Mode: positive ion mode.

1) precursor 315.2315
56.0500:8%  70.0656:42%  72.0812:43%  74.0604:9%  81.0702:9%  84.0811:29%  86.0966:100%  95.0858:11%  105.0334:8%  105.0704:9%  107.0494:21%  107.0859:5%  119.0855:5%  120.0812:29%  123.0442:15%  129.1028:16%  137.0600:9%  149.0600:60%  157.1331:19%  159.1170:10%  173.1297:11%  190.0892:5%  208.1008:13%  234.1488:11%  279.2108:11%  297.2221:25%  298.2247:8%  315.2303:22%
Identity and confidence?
Neutral losses: H2O to 297.2221, 2 H2O to 279.2108. By mass alone: 159.1170 C12H15+, 119.0855 C9H11+, 107.0859 C8H11+, 105.0704 C8H9+, 95.0858 C7H11+, 86.0966 C5H12N+, 84.0811 C5H10N+, 81.0702 C6H9+, 74.0604 C3H8NO+, 72.0812 C4H10N+, 70.0656 C4H8N+, 56.0500 C3H6N+. No confident formula. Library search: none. RT 2.1 min.

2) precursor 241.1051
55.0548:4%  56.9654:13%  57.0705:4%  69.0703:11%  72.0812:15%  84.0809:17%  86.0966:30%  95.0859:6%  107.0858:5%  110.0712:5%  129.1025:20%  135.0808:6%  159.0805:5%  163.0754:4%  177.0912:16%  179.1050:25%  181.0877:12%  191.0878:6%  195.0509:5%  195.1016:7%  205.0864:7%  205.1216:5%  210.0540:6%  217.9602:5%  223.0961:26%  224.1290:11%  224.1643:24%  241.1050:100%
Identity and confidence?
By mass alone: 95.0859 C7H11+, 86.0966 C5H12N+, 84.0809 C5H10N+, 72.0812 C4H10N+, 69.0703 C5H9+, 57.0705 C4H9+, 55.0548 C4H7+. No confident formula. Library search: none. RT 2.1 min.

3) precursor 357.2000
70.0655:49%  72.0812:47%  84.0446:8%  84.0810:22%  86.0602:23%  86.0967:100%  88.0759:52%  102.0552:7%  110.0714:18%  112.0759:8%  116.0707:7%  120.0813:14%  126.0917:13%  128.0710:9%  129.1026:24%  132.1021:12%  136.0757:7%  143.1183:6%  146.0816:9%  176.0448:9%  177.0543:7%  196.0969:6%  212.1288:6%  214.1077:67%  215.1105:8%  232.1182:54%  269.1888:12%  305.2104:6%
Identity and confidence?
By mass alone: 146.0816 C6H12NO3+, 120.0813 C8H10N+, 116.0707 C5H10NO2+, 102.0552 C4H8NO2+, 88.0759 C4H10NO+, 86.0967 C5H12N+, 86.0602 C4H8NO+, 84.0810 C5H10N+, 84.0446 C4H6NO+, 72.0812 C4H10N+, 70.0655 C4H8N+. No confident formula. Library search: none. RT 2.1 min.

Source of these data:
Organism or sample type: Rattus norvegicus
MS platform: Q Exactive
Material: feces
Dataset: ONR RatStudy
